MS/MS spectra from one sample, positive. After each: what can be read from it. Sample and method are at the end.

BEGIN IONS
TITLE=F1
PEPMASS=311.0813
92.0498 17 C6H6N+
108.0445 36 C6H6NO+
127.0507 4
141.0533 4
154.0612 10 C6H8N3O2+
155.0690 7
156.0114 41 C6H6NO2S+
156.0768 100 C6H10N3O2+
157.0798 7
173.0585 9
218.0233 11 C6H8N3O4S+ (loss of C6H7N)
230.0808 5
245.1037 12 C12H13N4O2+ (loss of H2O2S)
311.0804 20 C12H15N4O4S+ precursor
END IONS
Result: [M+H]+ of C12H14N4O4S, probably Sulfadimethoxine, COc1cc(NS(=O)(=O)c2ccc(N)cc2)nc(OC)n1. Class: Benzene and substituted derivatives. Elutes at 4.5 min.
Possible structures for C12H14N4O4S [M+H]+ (probability): Sulfadimethoxine, COc1cc(NS(=O)(=O)c2ccc(N)cc2)nc(OC)n1, p=79%; sulphamoprine, COc1cc(OC)nc(NS(=O)(=O)c2ccc(N)cc2)n1, p=9%; Sulfadoxine, COc1ncnc(NS(=O)(=O)c2ccc(N)cc2)c1OC, p=5%; not listed, p=7%

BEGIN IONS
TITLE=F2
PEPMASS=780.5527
95.0856 6 C7H11+
146.9812 22 C2H5NaO4P+
184.0733 100
575.5021 7
576.5001 8 C36H66NO4+
597.4808 11
598.4957 5
599.4960 5
721.4793 17 C39H71NaO8P+ (loss of C3H9N)
722.4777 10
780.5496 24 C42H80NNaO8P+ precursor
END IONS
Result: Ion formula probably C42H80NNaO8P+. Elutes at 7.3 min.

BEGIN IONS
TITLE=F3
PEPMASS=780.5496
95.0865 4
146.9825 41 C2H5NaO4P+
184.0735 100
465.2379 3
575.5066 7
576.5050 3
597.4850 24
598.4874 8
721.4789 17 C39H71NaO8P+ (loss of C3H9N)
722.4900 7
780.5524 28 C42H80NNaO8P+ precursor
END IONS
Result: Ion formula probably C42H80NNaO8P+. Elutes at 7.3 min.

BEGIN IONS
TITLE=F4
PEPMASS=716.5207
282.2747 7
306.2798 100 C20H36NO+
307.2821 30
313.2731 10 C19H37O3+
314.2798 2
END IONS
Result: [M+H]+ of C39H74NO8P; a weak lead is LNAPE 16:0/N-18:2, CCCCCC=CCC=CCCCCCCCC(=O)NCCOP(=O)(O)OCC(O)COC(=O)CCCCCCCCCCCCCCC or something close to it. Class: Glycerophospholipids. Elutes at 7.5 min.
Possible structures for C39H74NO8P [M+H]+ (probability): LNAPE 16:0/N-18:2, CCCCCC=CCC=CCCCCCCCC(=O)NCCOP(=O)(O)OCC(O)COC(=O)CCCCCCCCCCCCCCC, p=69%; CCCCCC=CCC=CCCCCCCCC(=O)NCCOP(=O)(O)OCC(COCCCCCCCCCCCCCC)OC(C)=O, p=8%; CCCCCC=CCC=CCCCCCCCC(=O)NCCOP(=O)(O)OCC(COCCCCCCCCCCC(C)C)OC(=O)CC, p=4%; not listed, p=19%

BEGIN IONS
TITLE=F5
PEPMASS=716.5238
282.2807 2
306.2793 100 C20H36NO+
307.2831 26
310.9262 2
313.2729 10 C19H37O3+
314.2769 3
END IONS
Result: [M+H]+ of C39H74NO8P; a weak lead is LNAPE 16:0/N-18:2, CCCCCC=CCC=CCCCCCCCC(=O)NCCOP(=O)(O)OCC(O)COC(=O)CCCCCCCCCCCCCCC or something close to it. Class: Glycerophospholipids. Elutes at 7.5 min.
Possible structures for C39H74NO8P [M+H]+ (probability): LNAPE 16:0/N-18:2, CCCCCC=CCC=CCCCCCCCC(=O)NCCOP(=O)(O)OCC(O)COC(=O)CCCCCCCCCCCCCCC, p=69%; CCCCCC=CCC=CCCCCCCCC(=O)NCCOP(=O)(O)OCC(COCCCCCCCCCCCCCC)OC(C)=O, p=8%; CCCCCC=CCC=CCCCCCCCC(=O)NCCOP(=O)(O)OCC(COCCCCCCCCCCC(C)C)OC(=O)CC, p=4%; not listed, p=19%

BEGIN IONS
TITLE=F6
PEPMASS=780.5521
86.0962 2
146.9813 27 C2H5NaO4P+
184.0736 100
185.0774 4
239.2343 2
575.5052 7 C37H67O4+
576.5070 5
597.4859 19
598.4961 6
721.4789 16 C39H71NaO8P+ (loss of C3H9N)
722.4831 8
723.4861 2
780.5524 24 C42H80NNaO8P+ precursor
END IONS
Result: Ion formula probably C42H80NNaO8P+. Elutes at 7.6 min.

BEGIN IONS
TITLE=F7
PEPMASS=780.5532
86.0980 5
146.9824 25 C2H5NaO4P+
184.0737 100
185.0777 5
473.1867 3
575.5042 12 C37H67O4+
576.5052 3
577.5156 2
597.4891 19 C39H65O4+
598.4844 7
721.4781 18 C39H71NaO8P+ (loss of C3H9N)
722.4844 7
723.4990 3
780.5506 27 C42H80NNaO8P+ precursor
END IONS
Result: Ion formula probably C42H80NNaO8P+. Class: Glycerophospholipids. Elutes at 7.7 min.

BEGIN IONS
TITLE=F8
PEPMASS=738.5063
120.9660 12
195.0002 7
306.2795 61 C20H36NO+
308.2952 35 C20H38NO+
309.2972 5
313.2737 24 C19H37O3+
328.2577 7
329.2641 5
337.2701 10 C19H38NaO3+
426.2402 15 C22H37NO5P+
433.2328 100 C19H39NaO7P+
434.2345 32
457.2310 10 C21H39NaO7P+
738.5020 14 C39H74NNaO8P+ precursor
END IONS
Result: [M+Na]+ of C39H74NO8P; probably LNAPE 16:0/N-18:2, CCCCCC=CCC=CCCCCCCCC(=O)NCCOP(=O)(O)OCC(O)COC(=O)CCCCCCCCCCCCCCC or a near isomer. Elutes at 8.0 min.
Possible structures for C39H74NO8P [M+Na]+ (probability): LNAPE 16:0/N-18:2, CCCCCC=CCC=CCCCCCCCC(=O)NCCOP(=O)(O)OCC(O)COC(=O)CCCCCCCCCCCCCCC, p=79%; not listed, p=21%

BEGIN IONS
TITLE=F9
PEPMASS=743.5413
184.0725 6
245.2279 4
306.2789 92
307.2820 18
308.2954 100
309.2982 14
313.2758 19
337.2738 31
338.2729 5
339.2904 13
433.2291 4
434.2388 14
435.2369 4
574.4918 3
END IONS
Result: Ion formula probably C41H77NO8P+. Class: Glycerophospholipids. What was isolated is the M+1 isotope of that ion. Elutes at 8.1 min.

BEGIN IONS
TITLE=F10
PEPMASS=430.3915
90.9764 4
311.2957 100 C20H39O2+
312.3004 23
313.2975 4
430.3913 12 C25H52NO4+ precursor
END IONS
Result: [M]+ of C25H52NO4; a weak lead is bis(2-hydroxyethyl)-methyl-(2-octadecanoyloxyethyl)azanium, CCCCCCCCCCCCCCCCCC(=O)OCC[N+](C)(CCO)CCO or something close to it. Elutes at 8.1 min.
Possible structures (probability): bis(2-hydroxyethyl)-methyl-(2-octadecanoyloxyethyl)azanium, CCCCCCCCCCCCCCCCCC(=O)OCC[N+](C)(CCO)CCO as [M]+, p=62%; 2-(2-prop-2-enoxyethoxy)ethyl octadecanoate, C=CCOCCOCCOC(=O)CCCCCCCCCCCCCCCCC as [M+NH4]+, p=4%; 2-[2-[2-(methylamino)ethoxy]ethoxy]ethyl octadecanoate, CCCCCCCCCCCCCCCCCC(=O)OCCOCCOCCNC as [M+H]+, p=3%; not listed, p=31%

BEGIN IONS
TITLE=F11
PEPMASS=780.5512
146.9822 15 C2H5NaO4P+
184.0734 100
185.0777 4
575.5057 5
576.5047 2
597.4865 10
598.4898 3
721.4779 7 C39H71NaO8P+ (loss of C3H9N)
722.4816 4
780.5497 12 C42H80NNaO8P+ precursor
END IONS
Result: Ion formula probably C42H80NNaO8P+. Class: Glycerophospholipids. Elutes at 8.2 min.

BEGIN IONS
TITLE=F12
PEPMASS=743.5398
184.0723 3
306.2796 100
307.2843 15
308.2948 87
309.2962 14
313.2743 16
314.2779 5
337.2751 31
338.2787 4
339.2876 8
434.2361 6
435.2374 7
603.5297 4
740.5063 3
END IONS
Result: Ion formula probably C41H77NO8P+. What was isolated is the M+1 isotope of that ion. Elutes at 8.2 min.

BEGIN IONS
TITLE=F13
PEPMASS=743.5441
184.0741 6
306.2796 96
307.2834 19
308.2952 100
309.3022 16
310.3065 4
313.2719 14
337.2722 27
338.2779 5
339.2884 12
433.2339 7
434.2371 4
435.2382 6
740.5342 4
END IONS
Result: Ion formula probably C41H77NO8P+. What was isolated is the M+1 isotope of that ion. Elutes at 8.2 min.

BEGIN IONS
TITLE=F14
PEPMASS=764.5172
140.0672 7
184.0736 100
185.0770 25
337.2717 10 C19H38NaO3+
428.2494 5
433.2329 6 C19H39NaO7P+
438.2072 6
457.2324 47 C21H39NaO7P+
458.2426 11 C23H39O7P+•
459.2455 23
760.4950 5
761.4872 23
761.5790 12
764.5255 7 C41H76NNaO8P+ precursor
END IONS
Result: Ion formula probably C41H76NNaO8P+. Another ion of the same compound would help confirm this. Elutes at 8.2 min.

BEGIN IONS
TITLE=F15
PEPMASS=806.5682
86.0976 15
146.9819 100 C2H5NaO4P+
147.9841 6
184.0745 7
601.5182 34
602.5239 15
603.5278 6
621.4861 8
623.5019 68
624.5068 34 C35H72NNaO4P+
747.4938 43 C41H73NaO8P+ (loss of C3H9N)
748.4946 22
749.4925 6
806.5674 85 C44H82NNaO8P+ precursor
END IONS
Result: Ion formula probably C44H82NNaO8P+. Elutes at 8.3 min.

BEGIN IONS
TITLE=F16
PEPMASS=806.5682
86.0989 6
146.9821 100 C2H5NaO4P+
601.5200 20 C39H69O4+
602.5234 10
623.5018 63
624.5034 39
625.4945 7
745.4812 5
746.4735 5
747.4910 56 C41H73NaO8P+ (loss of C3H9N)
748.4979 29
749.4971 6
804.5358 8
806.5670 89 C44H82NNaO8P+ precursor
END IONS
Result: Ion formula probably C44H82NNaO8P+. Elutes at 8.3 min.

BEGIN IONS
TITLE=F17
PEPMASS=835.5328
81.0695 5 C6H9+
95.0845 5
146.9816 11
239.2381 5 C16H31O+
245.2259 5 C18H29+
313.2750 5 C19H37O3+
337.2755 6
575.5016 100 C37H67O4+
576.5083 30
577.5195 9 C37H69O4+
597.4906 4
721.4764 14
780.5524 32
781.5620 11
END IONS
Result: Tentatively the lipid PI 34:2 (C43H79O13P, [M+H]+). Elutes at 8.4 min.

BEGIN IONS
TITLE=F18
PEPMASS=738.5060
195.0028 5 C3H9NaO6P+
306.2799 55 C20H36NO+
307.2829 12
308.2946 53 C20H38NO+
309.2953 6
313.2703 16
337.2752 6 C21H37O3+
339.2896 3
415.2257 5 C21H36O6P+
426.2383 7 C20H38NNaO5P+
433.2339 100
434.2376 21
457.2382 3
738.5029 16 C39H74NNaO8P+ precursor
END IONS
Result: [M+Na]+ of C39H74NO8P; probably LNAPE 16:0/N-18:2, CCCCCC=CCC=CCCCCCCCC(=O)NCCOP(=O)(O)OCC(O)COC(=O)CCCCCCCCCCCCCCC or a near isomer. Class: Glycerophospholipids. Elutes at 8.6 min.
Possible structures for C39H74NO8P [M+Na]+ (probability): LNAPE 16:0/N-18:2, CCCCCC=CCC=CCCCCCCCC(=O)NCCOP(=O)(O)OCC(O)COC(=O)CCCCCCCCCCCCCCC, p=79%; not listed, p=21%

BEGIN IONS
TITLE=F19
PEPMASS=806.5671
86.0960 5 C5H12N+
146.9814 93 C2H5NaO4P+
263.2373 6 C18H31O+
601.5185 40
602.5190 12
621.4884 5 C41H65O4+
623.4995 87
624.5007 42
625.5141 7
745.4734 7
747.4930 52 C41H73NaO8P+ (loss of C3H9N)
748.4935 31
749.4998 8
806.5659 100
END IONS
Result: Ion formula probably C44H82NNaO8P+. Elutes at 8.6 min.

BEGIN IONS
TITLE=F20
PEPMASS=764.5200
184.0733 100
185.0773 25
186.0797 13
195.0045 11
339.2892 10 C21H39O3+
433.2323 9 C19H39NaO7P+
439.2248 9 C23H36O6P+
457.2317 53 C21H39NaO7P+
458.2331 11
459.2474 39 C21H41NaO7P+
761.4958 18
761.5794 11
762.4971 11
764.5226 11 C41H76NNaO8P+ precursor
END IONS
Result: Ion formula probably C41H76NNaO8P+. Another ion of the same compound would help confirm this. Elutes at 8.7 min.

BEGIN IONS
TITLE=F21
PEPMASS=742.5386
120.9665 2
306.2794 70 C20H36NO+
307.2831 19
308.2953 100 C20H38NO+
309.2968 24
310.3048 3
313.2748 12 C19H37O3+
337.2736 16 C21H37O3+
338.2766 2
339.2914 7
433.2331 19
434.2359 15
435.2358 4
739.5206 3
END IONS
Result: Ion formula probably C41H77NO8P+. Class: Glycerophospholipids. Elutes at 8.7 min.
Possible structures for C41H76NO8P [M+H]+ (probability): LNAPE 18:1/N-18:2, CCCCCC=CCC=CCCCCCCCC(=O)NCCOP(=O)(O)OCC(O)COC(=O)CCCCCCCC=CCCCCCCCC, p=30%; not listed, p=70%

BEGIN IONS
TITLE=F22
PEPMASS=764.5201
184.0735 100
185.0770 28
186.0792 15
337.2736 9 C21H37O3+
426.2416 7 C22H37NO5P+
428.2584 9
433.2311 7 C19H39NaO7P+
457.2322 50 C21H39NaO7P+
458.2362 20
459.2473 31 C21H41NaO7P+
761.4864 23
761.5781 10
762.4880 7
764.5218 11 C41H76NNaO8P+ precursor
END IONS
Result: The ion is C41H76NNaO8P+. This scan alone may not settle the call. Elutes at 8.7 min.

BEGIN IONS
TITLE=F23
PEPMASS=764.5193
184.0733 100
185.0764 22
186.0776 14
337.2733 7 C21H37O3+
433.2372 7
437.2054 11 C21H35NaO6P+
439.2224 7 C21H37NaO6P+
457.2330 56 C21H39NaO7P+
458.2318 9 C22H37NO7P+
459.2469 29 C21H41NaO7P+
460.2524 8
761.4844 14
762.4958 9
764.5200 12 C41H76NNaO8P+ precursor
END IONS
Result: Ion formula probably C41H76NNaO8P+. This scan alone may not settle the call. Elutes at 8.7 min.

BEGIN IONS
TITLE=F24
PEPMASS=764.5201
125.0006 8
184.0734 100
185.0767 31
186.0778 24
195.0067 11
337.2746 9 C21H37O3+
433.2352 8 C21H38O7P+
457.2332 70 C21H39NaO7P+
458.2348 14
459.2500 40
761.4877 15
761.5884 8
762.4853 8
764.5179 13 C41H76NNaO8P+ precursor
END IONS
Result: Ion formula probably C41H76NNaO8P+. This scan alone may not settle the call. Elutes at 8.8 min.

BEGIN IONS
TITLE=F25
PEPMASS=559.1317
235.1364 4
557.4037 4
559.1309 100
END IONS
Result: Likely siloxane background ion. This scan alone may not settle the call. Elutes at 9.0 min.

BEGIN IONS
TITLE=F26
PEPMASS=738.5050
120.9665 3
306.2796 85 C20H36NO+
307.2837 10
308.2951 100 C20H38NO+
309.2977 13
313.2737 9 C19H37O3+
337.2736 7 C21H37O3+
339.2906 3
426.2375 3
433.2322 69 C19H39NaO7P+
434.2346 12
435.2387 3
457.2362 3
738.5052 9 C39H74NNaO8P+ precursor
END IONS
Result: [M+Na]+ of C39H74NO8P; probably LNAPE 16:0/N-18:2, CCCCCC=CCC=CCCCCCCCC(=O)NCCOP(=O)(O)OCC(O)COC(=O)CCCCCCCCCCCCCCC or a near isomer. Class: Glycerophospholipids. Elutes at 9.1 min.
Possible structures for C39H74NO8P [M+Na]+ (probability): LNAPE 16:0/N-18:2, CCCCCC=CCC=CCCCCCCCC(=O)NCCOP(=O)(O)OCC(O)COC(=O)CCCCCCCCCCCCCCC, p=79%; not listed, p=21%

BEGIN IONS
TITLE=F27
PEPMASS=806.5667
86.0960 10 C5H12N+
146.9820 77 C2H5NaO4P+
164.9913 4
465.2366 5 C23H39NaO6P+
601.5203 26 C39H69O4+
602.5235 11
623.5036 64
624.5037 34
625.5043 7
747.4935 59 C41H73NaO8P+ (loss of C3H9N)
748.4973 32
749.4993 7
804.5542 5
806.5673 100 C44H82NNaO8P+ precursor
END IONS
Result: Ion formula probably C44H82NNaO8P+. Elutes at 9.2 min.

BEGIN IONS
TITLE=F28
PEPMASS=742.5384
306.2794 79 C20H36NO+
307.2828 17
308.2949 100 C20H38NO+
309.2986 20
310.3004 3
313.2731 5 C19H37O3+
337.2754 6
339.2891 5 C21H39O3+
433.2345 7 C21H38O7P+
434.2365 7
END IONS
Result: Ion formula probably C41H77NO8P+. Class: Glycerophospholipids. Elutes at 9.2 min.
Possible structures for C41H76NO8P [M+H]+ (probability): LNAPE 18:1/N-18:2, CCCCCC=CCC=CCCCCCCCC(=O)NCCOP(=O)(O)OCC(O)COC(=O)CCCCCCCC=CCCCCCCCC, p=30%; not listed, p=70%

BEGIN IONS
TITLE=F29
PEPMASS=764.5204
184.0737 100
185.0760 20
186.0797 12
195.0037 10 C3H9NaO6P+
337.2741 7 C21H37O3+
339.2911 6
441.2332 5
457.2332 88 C21H39NaO7P+
458.2329 22
459.2500 60
460.2544 16
761.4930 7
761.5776 5
764.5172 19 C41H76NNaO8P+ precursor
END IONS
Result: Ion formula probably C41H76NNaO8P+. This scan alone may not settle the call. Elutes at 9.3 min.

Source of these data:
Mass spectrometer: maXis
Sample metadata: blank or medium control
Study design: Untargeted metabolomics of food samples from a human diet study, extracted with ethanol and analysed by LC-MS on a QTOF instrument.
Sample metadata: extract: ethanol; material: food; method: C18 RP-UPLC, Bruker maXis Impact QTOF
Dataset: ONR - Human Diet - QTOF
Tags: food
Repository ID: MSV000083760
